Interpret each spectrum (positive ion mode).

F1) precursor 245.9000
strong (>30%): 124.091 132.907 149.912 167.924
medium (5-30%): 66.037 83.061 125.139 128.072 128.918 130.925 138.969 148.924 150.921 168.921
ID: Likely inorganic or metal-containing ion. RT 0.0 min.

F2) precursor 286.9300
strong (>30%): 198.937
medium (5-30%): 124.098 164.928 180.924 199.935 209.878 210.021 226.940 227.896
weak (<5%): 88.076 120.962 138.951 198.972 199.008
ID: Likely inorganic or metal-containing ion. RT 0.0 min.

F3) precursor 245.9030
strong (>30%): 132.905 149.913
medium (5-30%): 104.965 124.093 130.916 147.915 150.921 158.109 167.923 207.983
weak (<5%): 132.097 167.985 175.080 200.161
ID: Likely inorganic or metal-containing ion. RT 0.0 min.

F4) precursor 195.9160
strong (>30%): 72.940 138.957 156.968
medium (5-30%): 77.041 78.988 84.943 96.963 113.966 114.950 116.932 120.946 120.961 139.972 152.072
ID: Likely inorganic or metal-containing ion. RT 0.2 min.

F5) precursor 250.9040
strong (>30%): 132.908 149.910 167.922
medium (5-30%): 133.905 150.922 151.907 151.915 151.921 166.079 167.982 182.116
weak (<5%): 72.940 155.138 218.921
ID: Likely inorganic or metal-containing ion. RT 0.2 min.

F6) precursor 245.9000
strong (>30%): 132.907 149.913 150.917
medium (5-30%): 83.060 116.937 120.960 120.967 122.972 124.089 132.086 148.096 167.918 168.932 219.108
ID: Likely inorganic or metal-containing ion. RT 0.5 min.

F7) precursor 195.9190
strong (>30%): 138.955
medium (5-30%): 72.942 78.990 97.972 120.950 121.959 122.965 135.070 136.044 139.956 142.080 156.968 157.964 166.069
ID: Likely inorganic or metal-containing ion. RT 0.5 min.

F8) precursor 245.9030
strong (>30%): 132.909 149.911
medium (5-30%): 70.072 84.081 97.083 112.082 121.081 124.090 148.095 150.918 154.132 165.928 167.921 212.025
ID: Likely inorganic or metal-containing ion. This scan alone may not settle the call. RT 0.6 min.

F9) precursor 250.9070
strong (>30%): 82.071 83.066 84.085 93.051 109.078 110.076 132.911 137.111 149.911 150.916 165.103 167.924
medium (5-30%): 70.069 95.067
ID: Likely inorganic or metal-containing ion. This scan alone may not settle the call. RT 0.6 min.

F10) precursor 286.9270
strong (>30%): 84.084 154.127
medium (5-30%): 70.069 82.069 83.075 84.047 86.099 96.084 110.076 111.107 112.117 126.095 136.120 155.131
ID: Likely inorganic or metal-containing ion. This scan alone may not settle the call. RT 0.6 min.

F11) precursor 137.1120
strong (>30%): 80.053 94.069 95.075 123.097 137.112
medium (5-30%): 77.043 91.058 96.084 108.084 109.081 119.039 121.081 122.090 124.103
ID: Ion formula probably C5H17N2S+. Another ion of the same compound would help confirm this. RT 0.6 min.

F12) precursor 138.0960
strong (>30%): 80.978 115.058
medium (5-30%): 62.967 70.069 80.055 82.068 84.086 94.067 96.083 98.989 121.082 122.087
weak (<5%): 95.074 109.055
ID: Ion formula probably C5H16NOS+. Another ion of the same compound would help confirm this. Much of the strong signal is not assigned to this ion. RT 1.2 min.

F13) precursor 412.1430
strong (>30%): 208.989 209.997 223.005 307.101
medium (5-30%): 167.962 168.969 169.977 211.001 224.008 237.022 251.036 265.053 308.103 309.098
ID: Probably not a sample metabolite as such: iron adduct ion, FeC15H34NO6S+. RT 5.2 min.

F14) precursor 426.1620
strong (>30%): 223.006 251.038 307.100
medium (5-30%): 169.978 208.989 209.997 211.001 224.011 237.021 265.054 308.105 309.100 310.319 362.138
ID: Probably not a sample metabolite as such: iron adduct ion, FeC16H36NO6S+. RT 5.7 min.

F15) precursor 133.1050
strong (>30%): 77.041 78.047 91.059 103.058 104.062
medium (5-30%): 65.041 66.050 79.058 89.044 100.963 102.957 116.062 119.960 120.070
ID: The ion is C7H17S+. This scan alone may not settle the call. RT 8.2 min.

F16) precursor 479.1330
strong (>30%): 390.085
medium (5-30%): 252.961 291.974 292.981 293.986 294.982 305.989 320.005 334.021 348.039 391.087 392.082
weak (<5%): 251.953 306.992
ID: Likely metal adduct ion. RT 9.1 min.

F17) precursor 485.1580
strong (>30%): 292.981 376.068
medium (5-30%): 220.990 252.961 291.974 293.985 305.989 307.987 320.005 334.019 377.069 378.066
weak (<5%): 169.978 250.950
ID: Probably not a sample metabolite as such: iron adduct ion, FeC18H34N2O8Na+. RT 9.9 min.

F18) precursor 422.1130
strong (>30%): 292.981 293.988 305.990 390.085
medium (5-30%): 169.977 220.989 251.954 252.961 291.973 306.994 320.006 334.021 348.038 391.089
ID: Probably not a sample metabolite as such: iron adduct ion, FeC15H28NO9+. RT 10.5 min.

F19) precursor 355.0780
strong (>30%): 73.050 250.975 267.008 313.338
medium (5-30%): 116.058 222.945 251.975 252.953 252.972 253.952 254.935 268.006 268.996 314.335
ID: Likely inorganic or metal-containing ion. This scan alone may not settle the call. RT 13.2 min.

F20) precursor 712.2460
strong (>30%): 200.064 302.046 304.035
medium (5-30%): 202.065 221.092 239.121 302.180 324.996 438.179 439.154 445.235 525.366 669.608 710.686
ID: Ion formula probably C32H42NO17+. This scan alone may not settle the call. RT 16.2 min.
Peak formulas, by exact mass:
202.065: C15H8N+
